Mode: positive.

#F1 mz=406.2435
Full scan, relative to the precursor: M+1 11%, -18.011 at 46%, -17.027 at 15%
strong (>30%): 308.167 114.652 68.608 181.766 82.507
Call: Ion formula probably C19H36NO8+. This scan alone may not settle the call. Some main peaks are unassigned, so the spectrum may be mixed. tR 1007 s. CE 30.

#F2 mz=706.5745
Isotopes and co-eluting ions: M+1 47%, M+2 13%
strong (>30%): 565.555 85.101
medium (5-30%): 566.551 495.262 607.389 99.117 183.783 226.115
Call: A weak lead: PE O-34:0, C39H80NO7P, [M+H]+. tR 1007 s. CE 30.
Peak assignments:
- 566.551 C36H72NO3+
- 565.555 C37H73O3+
- 99.117 C7H15+
- 85.101 C6H13+

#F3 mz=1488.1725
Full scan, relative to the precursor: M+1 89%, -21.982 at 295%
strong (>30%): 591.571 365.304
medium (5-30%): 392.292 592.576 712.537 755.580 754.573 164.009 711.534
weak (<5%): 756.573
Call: Ion formula probably C84H165N2O14P2+. Another ion of the same compound would help confirm this. Some main peaks are unassigned, so the spectrum may be mixed. tR 1007 s. CE 30.

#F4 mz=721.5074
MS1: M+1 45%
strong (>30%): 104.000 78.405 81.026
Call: Ion formula probably C44H70N2O4P+. Another ion of the same compound would help confirm this. Some main peaks are unassigned, so the spectrum may be mixed. tR 1008 s. CE 30.

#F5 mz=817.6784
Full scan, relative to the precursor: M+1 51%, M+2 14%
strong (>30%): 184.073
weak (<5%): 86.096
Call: Ion formula probably C46H94N2O7P+. tR 1008 s. CE 30.
Peak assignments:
- 184.073 C5H15NO4P+

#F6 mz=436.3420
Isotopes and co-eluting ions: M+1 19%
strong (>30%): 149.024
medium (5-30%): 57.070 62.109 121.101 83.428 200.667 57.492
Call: Composition C26H46NO4+; not identified further. Class: Benzene and substituted derivatives. tR 1008 s. CE 30.
Peak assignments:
- 149.024 C8H5O3+
- 121.101 C9H13+
- 57.070 C4H9+
Chance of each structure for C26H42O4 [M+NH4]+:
- Diisononyl phthalate, CC(C)CCCCCCOC(=O)c1ccccc1C(=O)OCCCCCCC(C)C, p=26%
- Octyl decyl phthalate, CCCCCCCCCCOC(=O)c1ccccc1C(=O)OCCCCCCCC, p=3%
- something else, p=71%

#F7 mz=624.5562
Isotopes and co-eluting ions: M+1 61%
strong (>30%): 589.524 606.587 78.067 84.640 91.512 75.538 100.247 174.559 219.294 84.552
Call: Composition C38H74NO5+; not identified further. This scan alone may not settle the call. Some main peaks are unassigned, so the spectrum may be mixed. tR 1008 s. CE 30.

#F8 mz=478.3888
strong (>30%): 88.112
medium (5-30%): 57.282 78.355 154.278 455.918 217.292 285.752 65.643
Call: Composition C29H52NO4+; not identified further. Some main peaks are unassigned, so the spectrum may be mixed. The spectrum may be mixed. tR 1008 s. CE 30.

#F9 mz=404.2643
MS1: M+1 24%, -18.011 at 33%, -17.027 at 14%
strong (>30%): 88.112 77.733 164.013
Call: Ion formula probably C20H38NO7+. This scan alone may not settle the call. tR 1009 s. CE 30.

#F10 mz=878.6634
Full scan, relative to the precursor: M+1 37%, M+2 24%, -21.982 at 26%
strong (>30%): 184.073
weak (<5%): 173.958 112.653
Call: C51H93NO8P+; most likely C51H92NO8P as [M+H]+. No structure assigned. Class: Glycerophospholipids. tR 1009 s. CE 30.
Peak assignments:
- 184.073 C5H15NO4P+

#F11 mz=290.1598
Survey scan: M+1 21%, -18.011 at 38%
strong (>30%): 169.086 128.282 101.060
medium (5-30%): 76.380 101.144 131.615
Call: C13H24NO6+; most likely C13H20O6 as [M+NH4]+. No structure assigned. This scan alone may not settle the call. tR 1009 s. CE 30.
Peak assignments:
- 169.086 C9H13O3+
- 101.060 C5H9O2+

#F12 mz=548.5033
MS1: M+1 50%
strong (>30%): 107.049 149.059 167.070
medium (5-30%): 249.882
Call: Likely Irganox 1076, CCCCCCCCCCCCCCCCCCOC(=O)CCc1cc(C(C)(C)C)c(O)c(C(C)(C)C)c1 or a close isomer (C35H62O3, [M+NH4]+). Class: Fatty Acyls. tR 1009 s. CE 30.
Peak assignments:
- 167.070 C9H11O3+
- 149.059 C9H9O2+
- 107.049 C7H7O+
Chance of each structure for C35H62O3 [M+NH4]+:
- Irganox 1076, CCCCCCCCCCCCCCCCCCOC(=O)CCc1cc(C(C)(C)C)c(O)c(C(C)(C)C)c1, p=30%
- hexacosyl 3-(4-hydroxyphenyl)propanoate, CCCCCCCCCCCCCCCCCCCCCCCCCCOC(=O)CCc1ccc(O)cc1, p=23%
- something else, p=47%

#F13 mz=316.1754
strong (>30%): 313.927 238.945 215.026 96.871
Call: Ion formula probably C15H26NO6+. Another ion of the same compound would help confirm this. Some main peaks are unassigned, so the spectrum may be mixed. The spectrum may be mixed. tR 1009 s. CE 30.

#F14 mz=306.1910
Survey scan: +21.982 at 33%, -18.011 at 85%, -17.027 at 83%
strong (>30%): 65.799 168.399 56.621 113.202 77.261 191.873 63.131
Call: Ion formula probably C14H28NO6+. Another ion of the same compound would help confirm this. Some main peaks are unassigned, so the spectrum may be mixed. tR 1009 s. CE 30.

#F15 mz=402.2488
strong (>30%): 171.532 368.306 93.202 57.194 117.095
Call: Ion formula probably C20H36NO7+. Another ion of the same compound would help confirm this. Some main peaks are unassigned, so the spectrum may be mixed. The spectrum may be mixed. tR 1009 s. CE 30.

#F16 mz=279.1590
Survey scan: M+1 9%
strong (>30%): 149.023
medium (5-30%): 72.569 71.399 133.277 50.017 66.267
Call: Composition C16H23O4+; not identified further. Class: Benzene and substituted derivatives. This scan alone may not settle the call. tR 1010 s. CE 30.
Peak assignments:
- 149.023 C8H5O3+
Chance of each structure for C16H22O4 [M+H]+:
- Dibutyl phthalate, CCCCOC(=O)c1ccccc1C(=O)OCCCC, p=23%
- Octyl hydrogen phthalate, CCCCCCCCOC(=O)c1ccccc1C(=O)O, p=5%
- Diisobutyl phthalate, CC(C)COC(=O)c1ccccc1C(=O)OCC(C)C, p=5%
- something else, p=67%

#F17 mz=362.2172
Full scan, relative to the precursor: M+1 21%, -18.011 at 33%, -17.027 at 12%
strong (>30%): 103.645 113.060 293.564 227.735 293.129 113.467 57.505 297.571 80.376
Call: Ion formula probably C17H32NO7+. This scan alone may not settle the call. Some main peaks are unassigned, so the spectrum may be mixed. tR 1010 s. CE 30.

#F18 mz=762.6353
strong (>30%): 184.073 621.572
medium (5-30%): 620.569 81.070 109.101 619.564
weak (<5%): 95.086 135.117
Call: Ion formula probably C43H89NO7P+. Class: Glycerophospholipids. The spectrum may be mixed. tR 1010 s. CE 30.
Peak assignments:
- 619.564 C40H75O4+
- 184.073 C5H15NO4P+
- 109.101 C8H13+
- 95.086 C7H11+
- 81.070 C6H9+

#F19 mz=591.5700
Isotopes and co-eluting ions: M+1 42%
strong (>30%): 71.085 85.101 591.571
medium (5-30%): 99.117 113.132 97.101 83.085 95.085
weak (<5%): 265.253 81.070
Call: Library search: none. Tentative formulas, best first: C39H75O3+, score 0.77. If C39H75O3+: main product ions: 113.132 C8H17+, 99.117 C7H15+, 97.101 C7H13+, 95.085 C7H11+, 85.101 C6H13+, 83.085 C6H11+, 81.070 C6H9+, 71.085 C5H11+. tR 1010 s. CE 30.

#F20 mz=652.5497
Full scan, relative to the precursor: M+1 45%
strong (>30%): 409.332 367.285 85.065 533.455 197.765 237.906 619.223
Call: Ion formula probably C39H74NO6+. This scan alone may not settle the call. tR 1010 s. CE 30.

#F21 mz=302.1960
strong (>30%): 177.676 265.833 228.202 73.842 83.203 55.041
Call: Ion formula probably C15H28NO5+. This scan alone may not settle the call. Some main peaks are unassigned, so the spectrum may be mixed. The spectrum may be mixed. tR 1010 s. CE 30.

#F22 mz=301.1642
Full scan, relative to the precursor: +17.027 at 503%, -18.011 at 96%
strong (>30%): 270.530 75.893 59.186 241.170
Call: Ion formula probably C15H25O6+. Another ion of the same compound would help confirm this. Some main peaks are unassigned, so the spectrum may be mixed. tR 1011 s. CE 30.

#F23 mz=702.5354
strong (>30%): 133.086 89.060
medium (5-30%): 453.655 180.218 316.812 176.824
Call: Ion formula probably C35H76NO12+. tR 1011 s. CE 30.
Peak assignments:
- 133.086 C6H13O3+
- 89.060 C4H9O2+

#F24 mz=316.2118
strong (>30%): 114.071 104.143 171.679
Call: Ion formula probably C16H30NO5+. This scan alone may not settle the call. Some main peaks are unassigned, so the spectrum may be mixed. The spectrum may be mixed. tR 1011 s. CE 30.

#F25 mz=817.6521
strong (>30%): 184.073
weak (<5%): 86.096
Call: [M+H]+ of PC 38:1, C46H90NO8P. What was isolated is the M+1 isotope of that ion. The spectrum may be mixed. tR 1011 s. CE 30.

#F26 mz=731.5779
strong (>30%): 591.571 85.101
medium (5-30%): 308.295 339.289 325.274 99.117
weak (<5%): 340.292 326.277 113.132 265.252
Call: Ion formula probably C41H81NO7P+. Class: Glycerophospholipids. What was isolated is the M+1 isotope of that ion. tR 1011 s. CE 30.

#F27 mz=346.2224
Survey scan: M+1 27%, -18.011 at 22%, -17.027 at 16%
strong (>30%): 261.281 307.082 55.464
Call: Ion formula probably C17H32NO6+. This scan alone may not settle the call. Some main peaks are unassigned, so the spectrum may be mixed. tR 1011 s. CE 30.

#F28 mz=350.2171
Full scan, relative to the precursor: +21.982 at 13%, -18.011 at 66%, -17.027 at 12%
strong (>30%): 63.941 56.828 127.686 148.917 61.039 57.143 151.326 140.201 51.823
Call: Ion formula probably C16H32NO7+. Another ion of the same compound would help confirm this. Some main peaks are unassigned, so the spectrum may be mixed. tR 1012 s. CE 30.

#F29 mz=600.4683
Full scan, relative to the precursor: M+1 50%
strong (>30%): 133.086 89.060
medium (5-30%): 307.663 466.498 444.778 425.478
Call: Tentatively Polidocanol, CCCCCCCCCCCCOCCOCCOCCOCCOCCOCCOCCOCCOCCO or a related isomer (C30H62O10, [M+NH4]+). Class: Organooxygen compounds. tR 1012 s. CE 30.
Peak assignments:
- 133.086 C6H13O3+
- 89.060 C4H9O2+
Chance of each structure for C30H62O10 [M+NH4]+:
- Polidocanol, CCCCCCCCCCCCOCCOCCOCCOCCOCCOCCOCCOCCOCCO, p=56%
- CCCCCCOCCOCCOCCOCCOCCOCCOCCOCCOCCOCCCCCC, p=13%
- CCCCCCCOCCOCCOCCOCCOCCOCCOCCOCCOCCOCCCCC, p=11%
- CCCCCCCCOCCOCCOCCOCCOCCOCCOCCOCCOCCOCCCC, p=3%
- something else, p=17%

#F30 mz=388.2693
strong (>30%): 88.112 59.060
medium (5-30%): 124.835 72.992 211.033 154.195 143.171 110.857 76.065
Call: Ion formula probably C20H38NO6+. Another ion of the same compound would help confirm this. Some main peaks are unassigned, so the spectrum may be mixed. The spectrum may be mixed. tR 1012 s. CE 30.

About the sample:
Acquired on: Thermo Orbitrap ID-X Tribrid
Sample: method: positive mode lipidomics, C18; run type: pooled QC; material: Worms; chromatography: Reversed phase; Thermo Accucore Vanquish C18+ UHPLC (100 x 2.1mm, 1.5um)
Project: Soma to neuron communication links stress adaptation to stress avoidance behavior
